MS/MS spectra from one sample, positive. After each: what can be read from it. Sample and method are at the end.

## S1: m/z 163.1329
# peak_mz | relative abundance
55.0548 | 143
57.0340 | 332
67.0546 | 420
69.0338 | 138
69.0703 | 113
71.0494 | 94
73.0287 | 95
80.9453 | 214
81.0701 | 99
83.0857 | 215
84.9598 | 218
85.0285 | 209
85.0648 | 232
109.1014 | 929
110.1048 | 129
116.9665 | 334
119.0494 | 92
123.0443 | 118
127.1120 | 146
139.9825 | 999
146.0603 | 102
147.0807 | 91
C8H19O3+; most likely C8H18O3 as [M+H]+. No structure assigned. Eluted at 45 s.

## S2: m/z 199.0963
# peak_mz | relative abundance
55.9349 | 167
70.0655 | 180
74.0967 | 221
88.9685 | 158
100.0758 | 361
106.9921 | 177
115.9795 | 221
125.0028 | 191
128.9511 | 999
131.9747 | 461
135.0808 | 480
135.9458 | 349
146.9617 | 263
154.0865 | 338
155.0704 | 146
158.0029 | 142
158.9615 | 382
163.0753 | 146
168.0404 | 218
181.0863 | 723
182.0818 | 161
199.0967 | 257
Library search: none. No formula scored well. Precursor loses H2O to 181.0863, 2 H2O to 163.0753, CH2O2 + H2O to 135.0808. Small ions: 154.0865 C8H12NO2+, 135.0808 C9H11O+, 70.0655 C4H8N+. Eluted at 92 s.

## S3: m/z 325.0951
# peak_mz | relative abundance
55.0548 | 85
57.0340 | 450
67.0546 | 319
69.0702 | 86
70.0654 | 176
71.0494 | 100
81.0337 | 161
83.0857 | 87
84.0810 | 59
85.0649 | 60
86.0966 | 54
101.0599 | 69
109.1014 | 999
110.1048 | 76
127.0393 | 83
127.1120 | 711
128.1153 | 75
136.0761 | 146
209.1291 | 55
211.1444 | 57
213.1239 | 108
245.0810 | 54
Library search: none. Formula candidates: C15H18ClN2O4+ (90% of fragment height). If right, neutral C15H17ClN2O4, [M+H]+. Assuming C15H18ClN2O4+: assigned ions: 127.1120 C8H15O+, 109.1014 C8H13+. Eluted at 52 s.

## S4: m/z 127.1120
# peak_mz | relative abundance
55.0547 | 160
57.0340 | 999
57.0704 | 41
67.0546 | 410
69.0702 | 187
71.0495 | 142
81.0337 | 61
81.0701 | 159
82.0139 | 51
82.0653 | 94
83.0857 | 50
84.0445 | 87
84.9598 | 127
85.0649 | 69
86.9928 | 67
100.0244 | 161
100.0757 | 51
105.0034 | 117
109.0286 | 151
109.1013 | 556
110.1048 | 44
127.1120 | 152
C8H15O+; most likely C8H14O as [M+H]+. No structure assigned. Eluted at 53 s.
Possible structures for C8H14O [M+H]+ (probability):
- octenal, CCCCCC=CC=O 8%
- Oct-1-en-3-one, C=CC(=O)CCCCC 5%
- 2-ethyl-2-hexenal, CCCC=C(C=O)CC 4%
- other 83%

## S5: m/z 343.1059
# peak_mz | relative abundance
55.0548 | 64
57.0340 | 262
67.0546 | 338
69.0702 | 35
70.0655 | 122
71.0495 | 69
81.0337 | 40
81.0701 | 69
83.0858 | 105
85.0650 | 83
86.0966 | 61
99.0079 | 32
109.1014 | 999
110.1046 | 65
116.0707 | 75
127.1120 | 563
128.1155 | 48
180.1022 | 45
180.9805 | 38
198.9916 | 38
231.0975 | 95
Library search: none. Formula candidates: C15H20ClN2O5+ (90% of fragment height); C14H20N2O6P+ (90% of fragment height). Small ions: 127.1120 C8H15O+, 109.1014 C8H13+, 67.0546 C5H7+. Eluted at 51 s.

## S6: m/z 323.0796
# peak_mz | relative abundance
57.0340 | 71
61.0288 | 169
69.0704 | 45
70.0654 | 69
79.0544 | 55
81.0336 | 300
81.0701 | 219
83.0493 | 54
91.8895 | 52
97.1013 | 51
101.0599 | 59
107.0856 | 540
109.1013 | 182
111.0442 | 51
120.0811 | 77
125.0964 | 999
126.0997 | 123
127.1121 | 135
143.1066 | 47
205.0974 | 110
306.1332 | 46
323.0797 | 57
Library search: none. Formula candidates: C15H16ClN2O4+ (89% of fragment height). If right, neutral C15H15ClN2O4, [M+H]+. Assuming C15H16ClN2O4+: peaks explained: 125.0964 C8H13O+, 107.0856 C8H11+, 81.0701 C6H9+, 81.0336 C5H5O+. Eluted at 65 s.

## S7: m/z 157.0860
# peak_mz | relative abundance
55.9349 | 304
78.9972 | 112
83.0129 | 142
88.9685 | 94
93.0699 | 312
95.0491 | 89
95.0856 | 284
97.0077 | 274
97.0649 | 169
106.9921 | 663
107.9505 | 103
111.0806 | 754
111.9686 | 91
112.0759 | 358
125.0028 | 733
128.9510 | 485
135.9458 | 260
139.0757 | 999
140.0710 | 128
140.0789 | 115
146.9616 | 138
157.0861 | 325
Fragments: 139.0757 C8H11O2+, 111.0806 C7H11O+, 93.0699 C7H9+. C8H13O3+; most likely C8H12O3 as [M+H]+. No structure assigned. Much of the strong signal is not assigned to this ion. Eluted at 44 s.

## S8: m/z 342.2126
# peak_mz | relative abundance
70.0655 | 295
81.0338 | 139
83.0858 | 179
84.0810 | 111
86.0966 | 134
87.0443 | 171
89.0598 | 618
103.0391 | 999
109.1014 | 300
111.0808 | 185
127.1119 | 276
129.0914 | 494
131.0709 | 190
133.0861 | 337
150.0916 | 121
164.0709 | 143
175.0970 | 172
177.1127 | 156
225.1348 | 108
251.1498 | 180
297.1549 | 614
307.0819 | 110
Best ion formula, uncertain: C14H32NO8+. Eluted at 118 s.

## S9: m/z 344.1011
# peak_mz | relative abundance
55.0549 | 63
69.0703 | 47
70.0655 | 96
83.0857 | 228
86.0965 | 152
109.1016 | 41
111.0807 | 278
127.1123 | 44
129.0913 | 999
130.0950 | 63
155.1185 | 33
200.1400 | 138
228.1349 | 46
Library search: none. Formula candidates: C14H19ClN3O5+ (91% of fragment height). Small ions: 129.0913 C7H13O2+, 111.0807 C7H11O+, 83.0857 C6H11+. Eluted at 112 s.

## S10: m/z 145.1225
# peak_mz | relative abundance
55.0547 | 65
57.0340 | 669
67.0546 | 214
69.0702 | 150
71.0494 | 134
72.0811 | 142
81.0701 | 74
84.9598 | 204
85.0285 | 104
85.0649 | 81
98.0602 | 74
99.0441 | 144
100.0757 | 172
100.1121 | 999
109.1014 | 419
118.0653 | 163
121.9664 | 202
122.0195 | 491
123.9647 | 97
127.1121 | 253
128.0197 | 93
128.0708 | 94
C8H17O2+; most likely C8H16O2 as [M+H]+. No structure assigned. Much of the strong signal is not assigned to this ion. Eluted at 73 s.

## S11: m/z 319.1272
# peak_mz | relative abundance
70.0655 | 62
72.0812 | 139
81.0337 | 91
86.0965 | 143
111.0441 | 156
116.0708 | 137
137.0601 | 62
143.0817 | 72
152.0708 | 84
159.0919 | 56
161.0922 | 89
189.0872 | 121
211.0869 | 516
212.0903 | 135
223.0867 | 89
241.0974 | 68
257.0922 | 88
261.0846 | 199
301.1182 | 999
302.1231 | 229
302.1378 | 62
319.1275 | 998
Best ion formula, uncertain: C14H20N2NaO5+. This ion alone may not settle the call. Eluted at 42 s.

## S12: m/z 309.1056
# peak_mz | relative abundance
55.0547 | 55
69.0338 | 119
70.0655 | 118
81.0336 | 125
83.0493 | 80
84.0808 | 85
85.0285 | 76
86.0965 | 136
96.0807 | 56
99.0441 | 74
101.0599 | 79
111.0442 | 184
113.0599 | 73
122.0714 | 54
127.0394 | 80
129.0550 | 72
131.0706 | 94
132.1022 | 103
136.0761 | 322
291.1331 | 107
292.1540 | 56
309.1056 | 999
C12H18N2NaO6+; most likely C12H18N2O6 as [M+Na]+. No structure assigned. This ion alone may not settle the call. Eluted at 24 s.

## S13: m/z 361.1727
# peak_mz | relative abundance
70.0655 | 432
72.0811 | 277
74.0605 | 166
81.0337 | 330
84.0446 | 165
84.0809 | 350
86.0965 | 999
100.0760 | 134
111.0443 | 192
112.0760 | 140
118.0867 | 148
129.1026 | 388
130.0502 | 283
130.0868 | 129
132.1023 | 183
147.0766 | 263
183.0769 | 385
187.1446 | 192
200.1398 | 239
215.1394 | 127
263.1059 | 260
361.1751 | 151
C14H25N4O7+; most likely C14H24N4O7 as [M+H]+. No structure assigned. A better scan would help confirm this. Eluted at 26 s.

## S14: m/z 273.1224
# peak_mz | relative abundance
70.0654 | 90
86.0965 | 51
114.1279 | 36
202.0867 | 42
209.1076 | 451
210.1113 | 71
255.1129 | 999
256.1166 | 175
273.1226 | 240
Fragments: 255.1129 C15H15N2O2+, 209.1076 C14H13N2+, 202.0867 C12H12NO2+, 86.0965 C5H12N+, 70.0654 C4H8N+. C15H17N2O3+; most likely C15H16N2O3 as [M+H]+. No structure assigned. Class: Carboxylic acids and derivatives. Eluted at 142 s.

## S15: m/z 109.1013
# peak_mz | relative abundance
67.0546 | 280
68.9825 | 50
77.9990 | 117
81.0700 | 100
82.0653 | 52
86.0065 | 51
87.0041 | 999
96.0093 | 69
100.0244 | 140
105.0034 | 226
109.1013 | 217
Composition C8H13+; not identified further. May be an in-source fragment. Much of the strong signal is not assigned to this ion. Eluted at 83 s.

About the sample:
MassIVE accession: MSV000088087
